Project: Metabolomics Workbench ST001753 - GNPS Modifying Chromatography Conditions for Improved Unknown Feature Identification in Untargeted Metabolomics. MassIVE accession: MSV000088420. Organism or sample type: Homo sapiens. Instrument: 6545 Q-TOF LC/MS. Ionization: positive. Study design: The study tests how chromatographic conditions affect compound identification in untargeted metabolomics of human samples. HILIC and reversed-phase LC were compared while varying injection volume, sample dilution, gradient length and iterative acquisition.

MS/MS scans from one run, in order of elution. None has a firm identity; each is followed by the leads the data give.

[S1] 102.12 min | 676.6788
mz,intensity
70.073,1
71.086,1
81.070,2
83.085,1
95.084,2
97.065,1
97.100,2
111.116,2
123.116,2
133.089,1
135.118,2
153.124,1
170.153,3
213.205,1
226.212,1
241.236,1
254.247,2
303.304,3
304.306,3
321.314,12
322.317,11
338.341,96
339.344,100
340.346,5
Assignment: The ion is C44H87N2O2+. The selected precursor is its M+1 isotope peak.

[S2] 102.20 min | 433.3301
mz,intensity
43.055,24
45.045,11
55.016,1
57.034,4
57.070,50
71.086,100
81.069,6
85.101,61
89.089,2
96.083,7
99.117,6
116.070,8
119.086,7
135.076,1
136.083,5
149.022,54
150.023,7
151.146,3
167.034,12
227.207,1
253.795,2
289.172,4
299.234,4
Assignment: Likely formula C27H44O4 ([M+H]+, ion C27H45O4+). Confidence 0.89.
Candidates for C27H44O4 [M+H]+, with the chance of each: CC(C)CCCCCCCOC(=O)c1ccccc1C(=O)OCCCCCCC(C)C: 14%; 2-O-decyl 1-O-nonyl benzene-1,2-dicarboxylate, CCCCCCCCCCOC(=O)c1ccccc1C(=O)OCCCCCCCCC: 9%; not listed: 77%
Peaks: 43.055: C3H7+; 57.034: C3H5O+; 57.070: C4H9+; 71.086: C5H11+; 81.069: C6H9+; 85.101: C6H13+; 99.117: C7H15+; 119.086: C9H11+; 149.022: C8H5O3+; 167.034: C8H7O4+

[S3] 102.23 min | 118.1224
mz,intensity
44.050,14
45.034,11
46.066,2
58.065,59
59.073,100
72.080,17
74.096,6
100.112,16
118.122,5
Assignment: [M+H]+ of C6H15NO, probably N,N-Diethylethanolamine, CCN(CC)CCO. Confidence 0.80.
Candidates for C6H15NO [M+H]+, with the chance of each: N,N-Diethylethanolamine, CCN(CC)CCO: 80%; not listed: 20%
Peaks: 44.050: C2H6N+ (loss of C4H10O); 45.034: C2H5O+ (loss of C4H11N); 58.065: C3H8N+ (loss of C3H8O); 72.080: C4H10N+ (loss of C2H6O); 74.096: C4H12N+ (loss of C2H4O); 100.112: C6H14N+ (loss of H2O); 118.122: precursor

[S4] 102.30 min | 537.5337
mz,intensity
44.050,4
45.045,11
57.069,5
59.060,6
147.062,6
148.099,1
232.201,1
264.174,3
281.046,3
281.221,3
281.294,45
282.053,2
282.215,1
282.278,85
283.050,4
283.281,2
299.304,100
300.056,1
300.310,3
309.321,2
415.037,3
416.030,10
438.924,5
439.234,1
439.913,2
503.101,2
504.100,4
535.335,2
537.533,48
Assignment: [M+H]+ of C34H68N2O2; a weak lead is N-[2-(hexadecanoylamino)ethyl]hexadecanamide, CCCCCCCCCCCCCCCC(=O)NCCNC(=O)CCCCCCCCCCCCCCC or something close to it. Likely class: Fatty Acyls. Confidence 0.70.
Candidates for C34H68N2O2 [M+H]+, with the chance of each: N-[2-(hexadecanoylamino)ethyl]hexadecanamide, CCCCCCCCCCCCCCCC(=O)NCCNC(=O)CCCCCCCCCCCCCCC: 70%; 2-hexyl-N-[2-(2-hexyldecanoylamino)ethyl]decanamide, CCCCCCCCC(CCCCCC)C(=O)NCCNC(=O)C(CCCCCC)CCCCCCCC: 4%; not listed: 26%
Peaks: 57.069: C4H9+; 59.060: C2H7N2+; 281.294: C18H37N2+; 282.278: C18H36NO+; 299.304: C18H39N2O+; 537.533: precursor

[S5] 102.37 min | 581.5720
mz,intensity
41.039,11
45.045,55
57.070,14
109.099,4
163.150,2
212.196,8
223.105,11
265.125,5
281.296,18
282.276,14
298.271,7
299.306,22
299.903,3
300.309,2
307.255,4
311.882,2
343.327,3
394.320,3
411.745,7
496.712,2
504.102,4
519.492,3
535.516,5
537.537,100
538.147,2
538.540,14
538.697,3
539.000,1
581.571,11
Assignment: By mass alone: 57.070 C4H9+, 41.039 C3H5+. Candidate ion formulas, none certain: C40H73N2+, score 0.16. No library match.

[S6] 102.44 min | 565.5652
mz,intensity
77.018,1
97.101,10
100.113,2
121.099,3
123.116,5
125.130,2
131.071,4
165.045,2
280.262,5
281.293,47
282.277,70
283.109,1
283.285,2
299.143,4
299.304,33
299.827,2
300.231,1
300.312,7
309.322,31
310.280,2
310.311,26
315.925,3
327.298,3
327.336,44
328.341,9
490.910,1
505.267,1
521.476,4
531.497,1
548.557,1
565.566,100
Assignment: [M+H]+ of C36H72N2O2; a weak lead is N-[2-(hexadecanoylamino)ethyl]octadecanamide, CCCCCCCCCCCCCCCCCC(=O)NCCNC(=O)CCCCCCCCCCCCCCC or something close to it. Confidence 0.57.
Candidates for C36H72N2O2 [M+H]+, with the chance of each: N-[2-(hexadecanoylamino)ethyl]octadecanamide, CCCCCCCCCCCCCCCCCC(=O)NCCNC(=O)CCCCCCCCCCCCCCC: 57%; not listed: 43%
Peaks: 97.101: C7H13+; 123.116: C9H15+; 280.262: C18H34NO+; 281.293: C18H37N2+; 282.277: C18H36NO+; 299.304: C18H39N2O+; 310.311: C20H40NO+; 327.336: C20H43N2O+; 565.566: precursor

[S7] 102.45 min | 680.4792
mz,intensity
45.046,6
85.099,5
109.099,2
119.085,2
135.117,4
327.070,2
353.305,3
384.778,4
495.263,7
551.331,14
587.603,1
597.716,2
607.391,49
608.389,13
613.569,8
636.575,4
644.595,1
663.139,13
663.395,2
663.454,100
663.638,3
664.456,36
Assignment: Ion formula probably C42H67NO4P+. The call may need more than this one scan. Confidence 0.53.
Candidates for C42H63O4P [M+NH4]+, with the chance of each: Tris(2,4-di-tert-butylphenyl)phosphate, CC(C)(C)c1ccc(OP(=O)(Oc2ccc(C(C)(C)C)cc2C(C)(C)C)Oc2ccc(C(C)(C)C)cc2C(C)(C)C)c(C(C)(C)C)c1: 36%; not listed: 64%
Peaks: 135.117: C10H15+; 495.263: C30H40O4P+; 551.331: C34H48O4P+; 607.391: C38H56O4P+ (loss of C4H11N); 608.389: C37H55NO4P+ (loss of C5H12); 663.454: C42H64O4P+ (loss of NH3)

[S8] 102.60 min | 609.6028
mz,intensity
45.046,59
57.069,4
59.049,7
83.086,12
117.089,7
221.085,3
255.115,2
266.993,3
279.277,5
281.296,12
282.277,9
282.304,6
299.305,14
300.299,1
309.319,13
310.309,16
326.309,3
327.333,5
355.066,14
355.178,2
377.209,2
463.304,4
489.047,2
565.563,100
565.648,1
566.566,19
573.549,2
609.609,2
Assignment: By mass alone: 83.086 C6H11+, 59.049 C3H7O+. Formula: undetermined. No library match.

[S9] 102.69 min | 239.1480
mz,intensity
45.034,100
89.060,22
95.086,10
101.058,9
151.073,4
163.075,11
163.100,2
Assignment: [M+H]+ of C10H22O6, probably pentaethylene glycol, OCCOCCOCCOCCOCCO. Confidence 0.75.
Candidates for C10H22O6 [M+H]+, with the chance of each: pentaethylene glycol, OCCOCCOCCOCCOCCO: 75%; not listed: 25%
Peaks: 45.034: C2H5O+; 89.060: C4H9O2+ (*CCOCCO); 95.086: C7H11+

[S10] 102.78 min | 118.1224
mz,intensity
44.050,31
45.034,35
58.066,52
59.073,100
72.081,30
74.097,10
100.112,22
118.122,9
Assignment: [M+H]+ of C6H15NO, probably N,N-Diethylethanolamine, CCN(CC)CCO. Likely class: Organonitrogen compounds. Confidence 0.80.
Candidates for C6H15NO [M+H]+, with the chance of each: N,N-Diethylethanolamine, CCN(CC)CCO: 80%; not listed: 20%
Peaks: 44.050: C2H6N+ (loss of C4H10O); 45.034: C2H5O+ (loss of C4H11N); 58.066: C3H8N+ (loss of C3H8O); 72.081: C4H10N+ (loss of C2H6O); 74.097: C4H12N+ (loss of C2H4O); 100.112: C6H14N+ (loss of H2O); 118.122: precursor

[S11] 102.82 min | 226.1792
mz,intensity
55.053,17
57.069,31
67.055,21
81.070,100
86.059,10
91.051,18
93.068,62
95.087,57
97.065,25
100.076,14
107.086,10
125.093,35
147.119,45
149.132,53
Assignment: Ion formula probably C13H24NO2+. Confidence 0.87.
Candidates for C13H23NO2 [M+H]+, with the chance of each: N-(2-methylprop-2-enoyl)nonanamide, C=C(C)C(=O)NC(=O)CCCCCCCC: 8%; C=CCCCCCCCCC(=O)NC(C)=O (in silico): 6%; not listed: 86%
Peaks: 55.053: C4H7+; 57.069: C4H9+; 67.055: C5H7+; 81.070: C6H9+; 86.059: C4H8NO+; 95.087: C7H11+; 97.065: C6H9O+; 100.076: C5H10NO+; 107.086: C8H11+; 149.132: C11H17+ (loss of C2H7NO2)

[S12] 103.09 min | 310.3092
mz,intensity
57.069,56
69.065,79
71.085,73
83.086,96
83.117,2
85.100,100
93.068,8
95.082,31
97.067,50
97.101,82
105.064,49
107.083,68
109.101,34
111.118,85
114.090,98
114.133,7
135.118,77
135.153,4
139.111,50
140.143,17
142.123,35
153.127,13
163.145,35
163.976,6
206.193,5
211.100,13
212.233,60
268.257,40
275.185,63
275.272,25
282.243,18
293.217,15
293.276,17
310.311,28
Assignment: A weak lead: FA 20:1 amide, C20H39NO, [M+H]+. Confidence 0.56.
Peaks: 57.069: C4H9+; 71.085: C5H11+; 83.086: C6H11+; 85.100: C6H13+; 97.101: C7H13+; 109.101: C8H13+; 114.090: C6H12NO+; 135.118: C10H15+; 139.111: C9H15O+; 140.143: C9H18N+; 142.123: C8H16NO+; 153.127: C10H17O+; 275.272: C20H35+ (loss of H2O + NH3); 310.311: precursor

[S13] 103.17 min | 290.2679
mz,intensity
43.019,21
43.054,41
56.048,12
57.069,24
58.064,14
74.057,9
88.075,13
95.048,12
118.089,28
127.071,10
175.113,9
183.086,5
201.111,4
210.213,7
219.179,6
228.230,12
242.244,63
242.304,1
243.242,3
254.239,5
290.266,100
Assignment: By mass alone: 88.075 C4H10NO+, 57.069 C4H9+, 56.048 C3H6N+, 43.054 C3H7+, 43.019 C2H3O+. Formula: undetermined. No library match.

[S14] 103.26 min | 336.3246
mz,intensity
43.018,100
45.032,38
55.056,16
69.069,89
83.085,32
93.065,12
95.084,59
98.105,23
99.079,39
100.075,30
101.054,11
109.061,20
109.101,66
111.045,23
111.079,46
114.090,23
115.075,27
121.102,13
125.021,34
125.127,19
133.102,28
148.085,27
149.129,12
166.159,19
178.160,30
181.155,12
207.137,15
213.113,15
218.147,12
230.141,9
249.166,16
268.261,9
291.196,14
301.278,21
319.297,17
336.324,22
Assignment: The ion is C22H42NO+. A better scan would help confirm this. Confidence 0.96.
Peaks: 43.018: C2H3O+; 45.032: C2H5O+; 69.069: C5H9+; 83.085: C6H11+; 95.084: C7H11+; 99.079: C6H11O+; 100.075: C5H10NO+; 109.101: C8H13+; 111.079: C7H11O+; 121.102: C9H13+; 133.102: C10H13+; 166.159: C11H20N+; 178.160: C12H20N+; 319.297: C22H39O+ (loss of NH3); 336.324: precursor

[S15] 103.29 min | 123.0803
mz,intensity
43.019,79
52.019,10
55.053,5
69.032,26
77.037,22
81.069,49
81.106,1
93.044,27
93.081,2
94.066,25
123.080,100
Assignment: Likely formula C8H10O ([M+H]+, ion C8H11O+). Confidence 0.73.
Candidates for C8H10O [M+H]+, with the chance of each: 5-methylbicyclo[3.2.0]hept-3-en-6-one, CC12C=CCC1CC2=O: 17%; 5-methylbicyclo[3.2.0]hept-2-en-6-one, CC12CC=CC1CC2=O: 9%; bicyclo[4.2.0]oct-4-en-7-one, O=C1CC2CCC=CC12: 6%; not listed: 68%
Peaks: 43.019: C2H3O+ (loss of C6H8); 55.053: C4H7+ (loss of C4H4O); 81.069: C6H9+ (loss of C2H2O); 123.080: precursor
